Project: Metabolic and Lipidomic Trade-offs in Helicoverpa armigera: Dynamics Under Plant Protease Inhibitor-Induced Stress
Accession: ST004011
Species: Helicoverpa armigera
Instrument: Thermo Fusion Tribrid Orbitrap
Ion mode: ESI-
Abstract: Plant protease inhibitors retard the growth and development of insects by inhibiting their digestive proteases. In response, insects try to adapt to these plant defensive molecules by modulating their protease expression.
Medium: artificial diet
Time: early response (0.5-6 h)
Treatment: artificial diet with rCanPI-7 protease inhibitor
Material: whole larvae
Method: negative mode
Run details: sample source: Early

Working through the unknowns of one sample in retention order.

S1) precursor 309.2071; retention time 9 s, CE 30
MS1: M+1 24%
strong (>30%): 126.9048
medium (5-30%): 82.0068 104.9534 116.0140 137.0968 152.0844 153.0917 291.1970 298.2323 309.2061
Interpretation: Losses from the precursor: H2O to 291.1970. The ion is C18H29O4-. Much of the strong signal is not assigned to this ion.

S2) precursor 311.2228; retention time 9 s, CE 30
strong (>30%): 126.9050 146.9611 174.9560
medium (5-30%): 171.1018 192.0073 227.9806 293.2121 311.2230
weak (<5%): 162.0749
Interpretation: Best ion formula, uncertain: C18H31O4-. Much of the strong signal is not assigned to this ion. The spectrum may be mixed.

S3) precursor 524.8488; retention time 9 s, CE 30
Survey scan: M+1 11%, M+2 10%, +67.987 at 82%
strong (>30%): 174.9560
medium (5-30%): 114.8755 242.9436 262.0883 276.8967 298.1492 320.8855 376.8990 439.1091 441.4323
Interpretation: Reads as inorganic or metal-containing ion. Confidence 0.80.

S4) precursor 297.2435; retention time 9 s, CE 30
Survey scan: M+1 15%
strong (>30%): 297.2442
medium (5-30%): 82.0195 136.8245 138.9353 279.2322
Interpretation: Losses from the precursor: H2O to 279.2322. The ion is C18H33O3-.

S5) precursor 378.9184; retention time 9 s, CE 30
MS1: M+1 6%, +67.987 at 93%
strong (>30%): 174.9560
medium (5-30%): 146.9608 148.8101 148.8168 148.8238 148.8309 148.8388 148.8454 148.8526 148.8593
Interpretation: Reads as inorganic or metal-containing ion. Confidence 0.80.

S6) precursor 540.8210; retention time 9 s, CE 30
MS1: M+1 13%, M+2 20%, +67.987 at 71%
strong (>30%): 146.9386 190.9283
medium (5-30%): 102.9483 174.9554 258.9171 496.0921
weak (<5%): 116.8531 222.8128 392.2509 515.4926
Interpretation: Reads as inorganic or metal-containing ion. This scan alone may not settle the call. Confidence 0.78.

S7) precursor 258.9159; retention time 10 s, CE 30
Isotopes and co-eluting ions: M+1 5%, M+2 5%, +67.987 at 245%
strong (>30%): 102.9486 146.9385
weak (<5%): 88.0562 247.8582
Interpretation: Reads as inorganic or metal-containing ion. Confidence 0.65.

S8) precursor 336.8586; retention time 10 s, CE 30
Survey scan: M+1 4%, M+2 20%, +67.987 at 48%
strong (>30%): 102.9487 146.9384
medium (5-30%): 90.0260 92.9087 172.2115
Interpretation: Reads as inorganic or metal-containing ion. Confidence 0.65.

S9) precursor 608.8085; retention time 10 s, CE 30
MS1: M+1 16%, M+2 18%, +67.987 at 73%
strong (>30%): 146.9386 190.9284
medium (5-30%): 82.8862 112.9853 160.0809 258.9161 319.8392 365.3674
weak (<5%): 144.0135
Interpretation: Reads as inorganic or metal-containing ion. Confidence 0.80.

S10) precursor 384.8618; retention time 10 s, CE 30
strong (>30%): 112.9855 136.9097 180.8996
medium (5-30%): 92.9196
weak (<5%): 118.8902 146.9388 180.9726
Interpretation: Reads as inorganic or metal-containing ion. Confidence 0.80. The spectrum may be mixed.

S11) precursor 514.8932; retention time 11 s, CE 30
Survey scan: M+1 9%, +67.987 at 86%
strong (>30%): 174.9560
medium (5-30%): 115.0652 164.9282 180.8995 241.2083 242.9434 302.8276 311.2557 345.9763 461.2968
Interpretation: Reads as inorganic or metal-containing ion. This scan alone may not settle the call. Confidence 0.78.

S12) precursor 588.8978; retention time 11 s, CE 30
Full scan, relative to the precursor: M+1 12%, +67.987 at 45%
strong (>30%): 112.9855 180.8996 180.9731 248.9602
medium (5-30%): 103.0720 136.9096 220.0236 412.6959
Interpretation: Reads as inorganic or metal-containing ion. Confidence 0.80.

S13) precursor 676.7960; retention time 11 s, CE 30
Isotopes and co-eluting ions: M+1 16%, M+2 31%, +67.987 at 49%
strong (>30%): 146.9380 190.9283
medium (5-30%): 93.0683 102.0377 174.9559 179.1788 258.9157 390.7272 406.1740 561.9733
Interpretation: Reads as inorganic or metal-containing ion. This scan alone may not settle the call. Confidence 0.78.

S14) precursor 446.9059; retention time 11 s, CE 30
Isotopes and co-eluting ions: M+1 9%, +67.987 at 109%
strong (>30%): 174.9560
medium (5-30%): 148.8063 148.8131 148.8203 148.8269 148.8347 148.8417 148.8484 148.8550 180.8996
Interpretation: Reads as inorganic or metal-containing ion. Confidence 0.80.

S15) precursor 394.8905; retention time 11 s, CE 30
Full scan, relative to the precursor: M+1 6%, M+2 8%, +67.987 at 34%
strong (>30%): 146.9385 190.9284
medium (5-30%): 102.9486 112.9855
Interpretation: Reads as inorganic or metal-containing ion. Confidence 0.80.

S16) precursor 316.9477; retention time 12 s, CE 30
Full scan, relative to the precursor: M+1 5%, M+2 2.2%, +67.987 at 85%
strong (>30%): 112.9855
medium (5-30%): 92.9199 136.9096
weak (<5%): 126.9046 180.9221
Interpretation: Reads as inorganic or metal-containing ion. Confidence 0.80.

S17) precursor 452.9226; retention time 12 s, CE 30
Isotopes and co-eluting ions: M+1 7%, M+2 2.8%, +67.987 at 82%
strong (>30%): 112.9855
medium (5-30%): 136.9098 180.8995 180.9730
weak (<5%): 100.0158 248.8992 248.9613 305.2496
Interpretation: Reads as inorganic or metal-containing ion. Confidence 0.80.

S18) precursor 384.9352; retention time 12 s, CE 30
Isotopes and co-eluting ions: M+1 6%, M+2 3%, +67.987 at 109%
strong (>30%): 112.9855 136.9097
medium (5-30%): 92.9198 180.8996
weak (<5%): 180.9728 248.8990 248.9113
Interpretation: Reads as inorganic or metal-containing ion. Confidence 0.80.

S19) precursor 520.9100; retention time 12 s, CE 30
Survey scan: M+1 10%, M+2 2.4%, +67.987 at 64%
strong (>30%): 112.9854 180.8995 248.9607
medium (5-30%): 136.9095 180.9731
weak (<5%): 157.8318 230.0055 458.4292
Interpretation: Reads as inorganic or metal-containing ion. Confidence 0.80.

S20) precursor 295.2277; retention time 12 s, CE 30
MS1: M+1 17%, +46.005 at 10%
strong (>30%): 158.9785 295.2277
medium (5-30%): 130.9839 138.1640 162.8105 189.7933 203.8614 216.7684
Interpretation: Best ion formula, uncertain: C18H31O3-. Much of the strong signal is not assigned to this ion.

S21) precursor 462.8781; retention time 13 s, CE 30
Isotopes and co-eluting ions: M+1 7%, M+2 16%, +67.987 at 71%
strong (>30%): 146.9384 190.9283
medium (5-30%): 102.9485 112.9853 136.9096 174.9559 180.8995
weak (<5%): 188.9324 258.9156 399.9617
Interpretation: Reads as inorganic or metal-containing ion. Confidence 0.80.

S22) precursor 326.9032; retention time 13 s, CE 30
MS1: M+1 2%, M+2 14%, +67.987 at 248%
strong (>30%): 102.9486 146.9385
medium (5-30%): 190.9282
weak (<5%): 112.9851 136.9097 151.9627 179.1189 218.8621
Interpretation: Reads as inorganic or metal-containing ion. Confidence 0.80.

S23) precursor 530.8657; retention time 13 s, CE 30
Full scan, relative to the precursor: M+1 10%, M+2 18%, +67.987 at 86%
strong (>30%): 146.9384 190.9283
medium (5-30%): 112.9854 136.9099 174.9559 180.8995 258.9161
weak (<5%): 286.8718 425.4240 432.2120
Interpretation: Reads as inorganic or metal-containing ion. Confidence 0.80.

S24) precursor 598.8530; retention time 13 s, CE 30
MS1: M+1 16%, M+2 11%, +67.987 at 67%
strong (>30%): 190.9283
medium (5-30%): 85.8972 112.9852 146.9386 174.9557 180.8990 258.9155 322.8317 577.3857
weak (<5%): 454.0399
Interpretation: Reads as inorganic or metal-containing ion. Confidence 0.80.

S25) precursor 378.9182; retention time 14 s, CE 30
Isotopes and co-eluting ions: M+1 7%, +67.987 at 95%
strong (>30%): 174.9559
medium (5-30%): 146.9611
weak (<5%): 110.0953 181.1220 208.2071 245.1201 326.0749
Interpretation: Reads as inorganic or metal-containing ion. Confidence 0.65.

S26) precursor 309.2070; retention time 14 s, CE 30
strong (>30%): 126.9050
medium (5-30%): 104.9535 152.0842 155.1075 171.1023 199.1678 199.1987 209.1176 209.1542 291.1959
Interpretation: The ion is C18H29O4-. This scan alone may not settle the call. Much of the strong signal is not assigned to this ion. The spectrum may be mixed.

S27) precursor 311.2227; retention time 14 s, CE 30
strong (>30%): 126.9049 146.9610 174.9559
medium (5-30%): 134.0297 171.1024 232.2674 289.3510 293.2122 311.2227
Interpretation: Best ion formula, uncertain: C18H31O4-. This scan alone may not settle the call. Much of the strong signal is not assigned to this ion. The spectrum may be mixed.

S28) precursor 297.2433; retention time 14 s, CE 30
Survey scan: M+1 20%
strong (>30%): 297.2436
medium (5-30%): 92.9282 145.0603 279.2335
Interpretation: Losses from the precursor: H2O to 279.2335. The ion is C18H33O3-.

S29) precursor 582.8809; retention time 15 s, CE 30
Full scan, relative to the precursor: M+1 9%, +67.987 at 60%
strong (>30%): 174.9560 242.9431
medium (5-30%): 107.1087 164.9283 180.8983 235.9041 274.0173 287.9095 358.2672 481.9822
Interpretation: Reads as inorganic or metal-containing ion. Confidence 0.65.

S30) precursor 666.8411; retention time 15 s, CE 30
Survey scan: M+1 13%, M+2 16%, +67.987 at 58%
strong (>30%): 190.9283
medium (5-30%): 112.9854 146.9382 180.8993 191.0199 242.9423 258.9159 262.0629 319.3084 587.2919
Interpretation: Reads as inorganic or metal-containing ion. This scan alone may not settle the call. Confidence 0.78.
